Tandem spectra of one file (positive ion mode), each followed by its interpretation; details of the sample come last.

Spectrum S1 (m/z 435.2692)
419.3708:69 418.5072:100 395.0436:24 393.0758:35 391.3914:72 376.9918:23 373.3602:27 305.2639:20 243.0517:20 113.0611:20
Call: Not annotated. Retention time: 48 s.

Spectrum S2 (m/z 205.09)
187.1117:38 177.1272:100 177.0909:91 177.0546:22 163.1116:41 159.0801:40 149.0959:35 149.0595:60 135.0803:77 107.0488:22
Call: Unknown. Retention time: 226 s.

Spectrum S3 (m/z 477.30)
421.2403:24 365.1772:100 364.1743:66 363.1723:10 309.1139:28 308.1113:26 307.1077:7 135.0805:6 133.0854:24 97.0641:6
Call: Low-mass fragments fit 135.0805 C9H11O+, 133.0854 C6H13O3+. Often a marker: 133.0854 (polyethylene glycol unit); isomers are possible. Retention time: 180 s.

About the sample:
Source: Homo sapiens
Acquired on: LTQ Orbitrap Velos
This injection: treatment: icMERS-CoV infection; time: 36 h; method: lipidomics, positive mode, HSS T3 column, LTQ Orbitrap Velos; material: primary human microvascular endothelial cells; extract: MPLEx chloroform phase (lipids)
Project: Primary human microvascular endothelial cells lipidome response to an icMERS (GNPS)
